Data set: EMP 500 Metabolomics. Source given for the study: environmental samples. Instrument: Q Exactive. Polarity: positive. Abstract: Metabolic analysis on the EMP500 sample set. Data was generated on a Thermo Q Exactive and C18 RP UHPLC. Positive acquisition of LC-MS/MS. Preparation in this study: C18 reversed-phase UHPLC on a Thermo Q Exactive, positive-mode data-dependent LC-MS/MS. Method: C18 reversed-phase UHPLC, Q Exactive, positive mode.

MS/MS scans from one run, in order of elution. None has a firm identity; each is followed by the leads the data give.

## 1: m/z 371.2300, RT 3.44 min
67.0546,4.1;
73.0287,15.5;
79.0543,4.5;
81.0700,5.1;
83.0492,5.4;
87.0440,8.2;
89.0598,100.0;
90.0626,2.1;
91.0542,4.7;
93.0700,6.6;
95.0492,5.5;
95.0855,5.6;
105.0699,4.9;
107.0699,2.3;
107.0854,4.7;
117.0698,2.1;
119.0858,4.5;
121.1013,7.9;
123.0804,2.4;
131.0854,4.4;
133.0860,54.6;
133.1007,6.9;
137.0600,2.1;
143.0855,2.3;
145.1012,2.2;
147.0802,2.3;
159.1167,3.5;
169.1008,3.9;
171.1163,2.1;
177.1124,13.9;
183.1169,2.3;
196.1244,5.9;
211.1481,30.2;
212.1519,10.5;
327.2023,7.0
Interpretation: Likely Octaethylene glycol, OCCOCCOCCOCCOCCOCCOCCOCCO or a close isomer (C16H34O9, [M+H]+). Estimated probability 0.72.
Chance of each structure for C16H34O9 [M+H]+: Octaethylene glycol, OCCOCCOCCOCCOCCOCCOCCOCCO 43%; something else 57%
Annotated peaks: 327.2023: C14H31O8+ (loss of C2H4O); 177.1124: C8H17O4+; 133.1007: C10H13+; 133.0860: C6H13O3+; 131.0854: C10H11+; 121.1013: C9H13+; 119.0858: C9H11+; 107.0854: C8H11+; 105.0699: C8H9+; 95.0855: C7H11+; 95.0492: C6H7O+; 93.0700: C7H9+; 91.0542: C7H7+; 89.0598: C4H9O2+; 87.0440: C4H7O2+; 83.0492: C5H7O+; 81.0700: C6H9+; 79.0543: C6H7+; 73.0287: C3H5O2+; 67.0546: C5H7+

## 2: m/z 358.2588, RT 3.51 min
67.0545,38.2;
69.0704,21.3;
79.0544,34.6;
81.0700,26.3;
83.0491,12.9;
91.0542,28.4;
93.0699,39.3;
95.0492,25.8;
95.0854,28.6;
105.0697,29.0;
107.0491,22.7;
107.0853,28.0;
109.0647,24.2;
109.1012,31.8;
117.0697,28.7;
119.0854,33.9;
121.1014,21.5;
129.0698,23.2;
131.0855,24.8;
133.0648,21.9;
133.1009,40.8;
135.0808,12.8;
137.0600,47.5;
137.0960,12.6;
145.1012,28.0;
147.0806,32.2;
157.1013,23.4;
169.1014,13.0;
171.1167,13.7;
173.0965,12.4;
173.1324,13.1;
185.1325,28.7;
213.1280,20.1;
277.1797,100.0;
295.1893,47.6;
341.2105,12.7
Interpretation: Tentative composition C19H36NO5+. Estimated probability 0.81.
Annotated peaks: 295.1893: C17H27O4+ (loss of C2H9NO); 277.1797: C17H25O3+ (loss of C2H11NO2); 185.1325: C14H17+; 173.1324: C13H17+; 173.0965: C12H13O+; 171.1167: C13H15+; 169.1014: C13H13+; 157.1013: C12H13+; 147.0806: C10H11O+; 145.1012: C11H13+; 137.0960: C9H13O+; 137.0600: C8H9O2+; 135.0808: C9H11O+; 133.1009: C10H13+; 133.0648: C9H9O+; 131.0855: C10H11+; 129.0698: C10H9+; 121.1014: C9H13+; 119.0854: C9H11+; 117.0697: C9H9+; 109.1012: C8H13+; 109.0647: C7H9O+; 107.0853: C8H11+; 107.0491: C7H7O+; 105.0697: C8H9+; 95.0854: C7H11+; 95.0492: C6H7O+; 93.0699: C7H9+; 91.0542: C7H7+; 83.0491: C5H7O+; 81.0700: C6H9+; 79.0544: C6H7+; 69.0704: C5H9+; 67.0545: C5H7+

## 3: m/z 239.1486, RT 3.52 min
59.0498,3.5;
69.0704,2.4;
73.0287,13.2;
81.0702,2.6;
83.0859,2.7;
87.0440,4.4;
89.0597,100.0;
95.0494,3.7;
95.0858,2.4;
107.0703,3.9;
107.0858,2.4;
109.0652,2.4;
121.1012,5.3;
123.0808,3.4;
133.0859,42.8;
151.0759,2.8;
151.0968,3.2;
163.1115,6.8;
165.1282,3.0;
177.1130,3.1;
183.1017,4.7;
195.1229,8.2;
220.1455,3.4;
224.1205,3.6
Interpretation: [M+H]+ of C10H22O6, probably pentaethylene glycol, OCCOCCOCCOCCOCCO. Likely class: Organooxygen compounds. Estimated probability 0.84.
Chance of each structure for C10H22O6 [M+H]+: pentaethylene glycol, OCCOCCOCCOCCOCCO 84%; something else 16%
Annotated peaks: 195.1229: C8H19O5+ (loss of C2H4O); 133.0859: C6H13O3+; 121.1012: C9H13+; 89.0597: C4H9O2+; 87.0440: C4H7O2+; 73.0287: C3H5O2+

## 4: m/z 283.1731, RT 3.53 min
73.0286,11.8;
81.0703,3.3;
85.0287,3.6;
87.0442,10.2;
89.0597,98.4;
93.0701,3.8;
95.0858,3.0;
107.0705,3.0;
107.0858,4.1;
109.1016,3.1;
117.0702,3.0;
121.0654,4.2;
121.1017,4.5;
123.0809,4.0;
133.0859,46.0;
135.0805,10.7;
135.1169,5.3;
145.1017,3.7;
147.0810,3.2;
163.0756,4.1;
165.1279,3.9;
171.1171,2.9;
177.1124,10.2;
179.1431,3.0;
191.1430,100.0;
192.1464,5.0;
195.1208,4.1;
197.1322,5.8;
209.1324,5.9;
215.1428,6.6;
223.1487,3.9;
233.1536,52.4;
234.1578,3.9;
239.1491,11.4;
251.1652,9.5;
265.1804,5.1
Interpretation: Ion formula C12H27O7+; adduct and structure open. A better scan would help confirm this. Estimated probability 0.91.
Annotated peaks: 239.1491: C10H23O6+ (loss of C2H4O); 177.1124: C8H17O4+; 135.1169: C10H15+; 135.0805: C9H11O+; 133.0859: C6H13O3+; 123.0809: C8H11O+; 121.1017: C9H13+; 121.0654: C8H9O+; 107.0858: C8H11+; 89.0597: C4H9O2+; 87.0442: C4H7O2+; 73.0286: C3H5O2+

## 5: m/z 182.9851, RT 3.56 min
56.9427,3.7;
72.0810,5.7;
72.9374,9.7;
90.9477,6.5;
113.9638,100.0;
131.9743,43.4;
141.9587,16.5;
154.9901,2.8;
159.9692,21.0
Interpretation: Reads as inorganic or metal-containing ion. Estimated probability 0.80.

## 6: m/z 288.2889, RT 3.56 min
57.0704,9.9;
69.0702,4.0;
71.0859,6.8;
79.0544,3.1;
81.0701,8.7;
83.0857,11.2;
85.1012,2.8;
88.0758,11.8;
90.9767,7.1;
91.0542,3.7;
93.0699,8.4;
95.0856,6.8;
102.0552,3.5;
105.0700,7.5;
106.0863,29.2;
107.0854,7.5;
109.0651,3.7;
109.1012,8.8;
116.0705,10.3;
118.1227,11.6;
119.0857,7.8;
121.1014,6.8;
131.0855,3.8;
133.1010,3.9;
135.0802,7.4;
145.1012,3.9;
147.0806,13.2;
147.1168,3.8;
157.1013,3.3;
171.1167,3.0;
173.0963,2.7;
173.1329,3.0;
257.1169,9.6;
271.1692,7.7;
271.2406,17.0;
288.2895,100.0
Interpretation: Tentative composition C17H38NO2+. Estimated probability 0.68.
Chance of each structure for C17H34O2 [M+NH4]+: FA 17:0, CCCCCCCCCCCCCCCCC(=O)O 26%; Methyl hexadecanoate, CCCCCCCCCCCCCCCC(=O)OC 9%; something else 65%
Annotated peaks: 288.2895: C17H38NO2+ (precursor); 121.1014: C9H13+; 118.1227: C6H16NO+; 109.1012: C8H13+; 107.0854: C8H11+; 106.0863: C4H12NO2+; 95.0856: C7H11+; 93.0699: C7H9+; 88.0758: C4H10NO+; 85.1012: C6H13+; 83.0857: C6H11+; 81.0701: C6H9+; 79.0544: C6H7+; 71.0859: C5H11+; 69.0702: C5H9+; 57.0704: C4H9+

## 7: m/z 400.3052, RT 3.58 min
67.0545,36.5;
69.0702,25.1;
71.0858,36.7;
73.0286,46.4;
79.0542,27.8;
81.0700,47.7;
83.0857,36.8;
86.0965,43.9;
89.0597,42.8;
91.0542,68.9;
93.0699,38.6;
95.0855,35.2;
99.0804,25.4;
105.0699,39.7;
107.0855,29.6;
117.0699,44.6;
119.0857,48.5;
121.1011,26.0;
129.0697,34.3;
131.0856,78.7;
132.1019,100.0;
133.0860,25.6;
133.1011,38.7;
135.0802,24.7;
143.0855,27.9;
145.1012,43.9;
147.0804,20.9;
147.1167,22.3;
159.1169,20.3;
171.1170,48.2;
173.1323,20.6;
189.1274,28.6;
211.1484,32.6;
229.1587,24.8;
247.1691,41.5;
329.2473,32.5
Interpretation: Tentative composition C22H42NO5+. Estimated probability 0.81.
Annotated peaks: 329.2473: C22H33O2+ (loss of H9NO3); 211.1484: C16H19+; 189.1274: C13H17O+; 173.1323: C13H17+; 171.1170: C13H15+; 159.1169: C12H15+; 147.1167: C11H15+; 147.0804: C10H11O+; 145.1012: C11H13+; 143.0855: C11H11+; 135.0802: C9H11O+; 133.1011: C10H13+; 131.0856: C10H11+; 129.0697: C10H9+; 121.1011: C9H13+; 119.0857: C9H11+; 117.0699: C9H9+; 107.0855: C8H11+; 105.0699: C8H9+; 99.0804: C6H11O+; 95.0855: C7H11+; 93.0699: C7H9+; 91.0542: C7H7+; 83.0857: C6H11+; 81.0700: C6H9+; 79.0542: C6H7+; 73.0286: C3H5O2+; 71.0858: C5H11+; 69.0702: C5H9+; 67.0545: C5H7+

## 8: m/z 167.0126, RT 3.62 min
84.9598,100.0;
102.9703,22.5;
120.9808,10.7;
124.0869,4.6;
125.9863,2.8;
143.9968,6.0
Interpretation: Reads as inorganic or metal-containing ion. Estimated probability 0.80.

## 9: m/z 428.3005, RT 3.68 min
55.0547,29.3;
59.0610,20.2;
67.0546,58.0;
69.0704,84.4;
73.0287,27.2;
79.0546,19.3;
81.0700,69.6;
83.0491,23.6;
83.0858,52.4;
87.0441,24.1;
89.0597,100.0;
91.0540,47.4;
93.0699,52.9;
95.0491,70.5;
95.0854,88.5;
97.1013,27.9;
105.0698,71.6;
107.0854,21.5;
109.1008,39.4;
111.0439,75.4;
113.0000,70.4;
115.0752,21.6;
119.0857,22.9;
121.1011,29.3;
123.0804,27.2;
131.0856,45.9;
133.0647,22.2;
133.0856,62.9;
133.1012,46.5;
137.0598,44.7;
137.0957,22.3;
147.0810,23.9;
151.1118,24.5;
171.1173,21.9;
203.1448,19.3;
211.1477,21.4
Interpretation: Tentative composition C23H42NO6+. Estimated probability 0.59.
Annotated peaks: 211.1477: C16H19+; 171.1173: C13H15+; 151.1118: C10H15O+; 147.0810: C10H11O+; 137.0957: C9H13O+; 137.0598: C8H9O2+; 133.1012: C10H13+; 133.0647: C9H9O+; 131.0856: C10H11+; 123.0804: C8H11O+; 121.1011: C9H13+; 119.0857: C9H11+; 115.0752: C6H11O2+; 111.0439: C6H7O2+; 109.1008: C8H13+; 107.0854: C8H11+; 105.0698: C8H9+; 97.1013: C7H13+; 95.0854: C7H11+; 95.0491: C6H7O+; 93.0699: C7H9+; 91.0540: C7H7+; 87.0441: C4H7O2+; 83.0858: C6H11+; 83.0491: C5H7O+; 81.0700: C6H9+; 79.0546: C6H7+; 73.0287: C3H5O2+; 69.0704: C5H9+; 67.0546: C5H7+; 55.0547: C4H7+

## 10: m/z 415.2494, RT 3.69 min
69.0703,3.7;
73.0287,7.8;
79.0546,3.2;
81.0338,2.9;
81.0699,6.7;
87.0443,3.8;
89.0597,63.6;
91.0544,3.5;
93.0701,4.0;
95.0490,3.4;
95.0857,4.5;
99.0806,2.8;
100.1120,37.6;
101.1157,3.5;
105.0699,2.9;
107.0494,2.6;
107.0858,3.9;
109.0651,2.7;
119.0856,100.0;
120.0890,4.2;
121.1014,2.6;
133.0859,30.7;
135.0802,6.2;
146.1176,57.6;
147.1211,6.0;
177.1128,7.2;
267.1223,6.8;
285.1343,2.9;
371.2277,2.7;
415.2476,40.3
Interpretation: Tentative composition C25H35O5+. A better scan would help confirm this. Estimated probability 0.64.
Annotated peaks: 415.2476: C25H35O5+ (precursor); 267.1223: C14H19O5+; 135.0802: C9H11O+; 119.0856: C9H11+; 95.0857: C7H11+; 93.0701: C7H9+; 81.0699: C6H9+; 73.0287: C3H5O2+

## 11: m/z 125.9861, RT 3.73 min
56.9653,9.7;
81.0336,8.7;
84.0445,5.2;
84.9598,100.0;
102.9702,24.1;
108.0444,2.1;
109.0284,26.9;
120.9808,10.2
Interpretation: Likely calcium adduct ion: CaC3H4NO2+. Estimated probability 0.65.

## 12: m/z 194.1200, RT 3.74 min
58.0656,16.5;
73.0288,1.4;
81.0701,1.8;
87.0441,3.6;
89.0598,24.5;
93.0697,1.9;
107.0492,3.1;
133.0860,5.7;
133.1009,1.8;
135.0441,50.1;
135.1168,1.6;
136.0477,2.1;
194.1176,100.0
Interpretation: C11H16NO2+; most likely C11H15NO2 as [M+H]+. No structure assigned. Estimated probability 0.81.
Chance of each structure for C11H15NO2 [M+H]+: Butyl 4-aminobenzoate, CCCCOC(=O)c1ccc(N)cc1 20%; pentyl pyridine-4-carboxylate, CCCCCOC(=O)c1ccncc1 4%; something else 76%
Annotated peaks: 194.1176: C11H16NO2+ (precursor); 135.0441: C8H7O2+ (loss of C3H9N); 107.0492: C7H7O+ (loss of C4H9NO); 87.0441: C4H7O2+; 58.0656: C3H8N+

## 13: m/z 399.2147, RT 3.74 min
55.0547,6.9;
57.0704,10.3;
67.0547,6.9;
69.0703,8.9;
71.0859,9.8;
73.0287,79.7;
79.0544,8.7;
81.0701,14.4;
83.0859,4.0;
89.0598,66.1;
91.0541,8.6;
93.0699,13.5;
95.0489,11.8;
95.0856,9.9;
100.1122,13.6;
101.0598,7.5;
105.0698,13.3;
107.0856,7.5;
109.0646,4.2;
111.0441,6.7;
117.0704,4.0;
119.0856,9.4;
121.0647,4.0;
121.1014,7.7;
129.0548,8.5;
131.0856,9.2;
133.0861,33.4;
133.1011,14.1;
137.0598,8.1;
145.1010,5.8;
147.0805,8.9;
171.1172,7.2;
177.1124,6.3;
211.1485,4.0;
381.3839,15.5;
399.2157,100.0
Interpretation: C22H32NaO5+; most likely C22H32O5 as [M+Na]+. No structure assigned. Another ion of the same compound would help confirm this. Estimated probability 0.72.
Annotated peaks: 399.2157: C22H32NaO5+ (precursor); 211.1485: C16H19+; 171.1172: C13H15+; 147.0805: C10H11O+; 145.1010: C11H13+; 137.0598: C8H9O2+; 133.1011: C10H13+; 131.0856: C10H11+; 129.0548: C6H9O3+; 121.1014: C9H13+; 121.0647: C8H9O+; 119.0856: C9H11+; 117.0704: C9H9+; 111.0441: C6H7O2+; 109.0646: C7H9O+; 107.0856: C8H11+; 105.0698: C8H9+; 101.0598: C5H9O2+; 95.0856: C7H11+; 95.0489: C6H7O+; 93.0699: C7H9+; 91.0541: C7H7+; 83.0859: C6H11+; 81.0701: C6H9+; 79.0544: C6H7+; 73.0287: C3H5O2+; 71.0859: C5H11+; 69.0703: C5H9+; 67.0547: C5H7+; 57.0704: C4H9+; 55.0547: C4H7+

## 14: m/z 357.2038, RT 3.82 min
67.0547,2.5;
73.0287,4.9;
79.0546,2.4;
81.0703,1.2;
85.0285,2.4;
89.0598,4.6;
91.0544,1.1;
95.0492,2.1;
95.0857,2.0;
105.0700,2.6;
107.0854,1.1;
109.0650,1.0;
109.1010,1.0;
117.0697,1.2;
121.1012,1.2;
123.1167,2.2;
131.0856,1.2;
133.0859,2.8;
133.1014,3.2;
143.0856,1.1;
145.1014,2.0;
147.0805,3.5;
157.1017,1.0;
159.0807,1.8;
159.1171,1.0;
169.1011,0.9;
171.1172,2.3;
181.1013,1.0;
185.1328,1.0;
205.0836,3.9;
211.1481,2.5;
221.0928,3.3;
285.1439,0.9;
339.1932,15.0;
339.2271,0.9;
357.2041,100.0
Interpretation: Tentative composition C20H30NaO4+. Estimated probability 0.68.
Annotated peaks: 357.2041: C20H30NaO4+ (precursor); 339.1932: C20H28NaO3+ (loss of H2O); 211.1481: C16H19+; 205.0836: C10H14NaO3+; 185.1328: C14H17+; 181.1013: C14H13+; 171.1172: C13H15+; 169.1011: C13H13+; 159.1171: C12H15+; 159.0807: C11H11O+; 157.1017: C12H13+; 147.0805: C10H11O+; 145.1014: C11H13+; 143.0856: C11H11+; 133.1014: C10H13+; 131.0856: C10H11+; 123.1167: C9H15+; 121.1012: C9H13+; 117.0697: C9H9+; 109.1010: C8H13+; 109.0650: C7H9O+; 107.0854: C8H11+; 105.0700: C8H9+; 95.0857: C7H11+; 95.0492: C6H7O+; 91.0544: C7H7+; 85.0285: C4H5O2+; 81.0703: C6H9+; 79.0546: C6H7+; 73.0287: C3H5O2+; 67.0547: C5H7+

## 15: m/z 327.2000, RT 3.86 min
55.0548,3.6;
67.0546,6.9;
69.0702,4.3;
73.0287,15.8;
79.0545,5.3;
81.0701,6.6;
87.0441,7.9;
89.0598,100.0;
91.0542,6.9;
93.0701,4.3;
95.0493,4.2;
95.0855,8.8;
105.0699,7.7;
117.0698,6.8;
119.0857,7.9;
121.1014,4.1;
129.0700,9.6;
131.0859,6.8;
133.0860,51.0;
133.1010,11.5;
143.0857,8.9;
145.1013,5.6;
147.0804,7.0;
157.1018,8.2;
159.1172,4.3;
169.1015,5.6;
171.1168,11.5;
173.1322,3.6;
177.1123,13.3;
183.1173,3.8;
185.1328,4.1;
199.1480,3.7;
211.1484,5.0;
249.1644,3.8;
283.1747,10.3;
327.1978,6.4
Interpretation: Tentatively heptaethylene glycol, OCCOCCOCCOCCOCCOCCOCCO (C14H30O8, [M+H]+). Estimated probability 0.58.
Chance of each structure for C14H30O8 [M+H]+: heptaethylene glycol, OCCOCCOCCOCCOCCOCCOCCO 58%; something else 42%
Annotated peaks: 327.1978: C14H31O8+ (precursor); 283.1747: C12H27O7+ (loss of C2H4O); 177.1123: C8H17O4+; 171.1168: C13H15+; 169.1015: C13H13+; 159.1172: C12H15+; 157.1018: C12H13+; 147.0804: C10H11O+; 145.1013: C11H13+; 143.0857: C11H11+; 133.1010: C10H13+; 133.0860: C6H13O3+; 131.0859: C10H11+; 129.0700: C10H9+; 121.1014: C9H13+; 119.0857: C9H11+; 117.0698: C9H9+; 105.0699: C8H9+; 95.0855: C7H11+; 95.0493: C6H7O+; 93.0701: C7H9+; 91.0542: C7H7+; 89.0598: C4H9O2+; 87.0441: C4H7O2+; 81.0701: C6H9+; 79.0545: C6H7+; 73.0287: C3H5O2+; 69.0702: C5H9+; 67.0546: C5H7+

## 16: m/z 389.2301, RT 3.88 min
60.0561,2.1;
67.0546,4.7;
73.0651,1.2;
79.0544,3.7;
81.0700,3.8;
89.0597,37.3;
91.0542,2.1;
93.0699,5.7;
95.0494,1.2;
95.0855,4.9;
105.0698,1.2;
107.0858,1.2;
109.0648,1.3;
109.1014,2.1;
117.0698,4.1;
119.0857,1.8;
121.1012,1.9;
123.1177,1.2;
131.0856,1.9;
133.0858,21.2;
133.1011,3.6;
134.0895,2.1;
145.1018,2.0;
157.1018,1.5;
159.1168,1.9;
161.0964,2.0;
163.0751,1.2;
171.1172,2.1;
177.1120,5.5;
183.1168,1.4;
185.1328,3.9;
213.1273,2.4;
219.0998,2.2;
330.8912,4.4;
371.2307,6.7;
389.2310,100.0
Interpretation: C21H34NaO5+; most likely C21H34O5 as [M+Na]+. No structure assigned. A better scan would help confirm this. Estimated probability 0.89.
Annotated peaks: 389.2310: C21H34NaO5+ (precursor); 219.0998: C11H16NaO3+; 213.1273: C15H17O+; 185.1328: C14H17+; 171.1172: C13H15+; 161.0964: C11H13O+; 159.1168: C12H15+; 145.1018: C11H13+; 133.1011: C10H13+; 131.0856: C10H11+; 121.1012: C9H13+; 119.0857: C9H11+; 117.0698: C9H9+; 109.1014: C8H13+; 95.0855: C7H11+; 93.0699: C7H9+; 91.0542: C7H7+; 81.0700: C6H9+; 79.0544: C6H7+; 67.0546: C5H7+
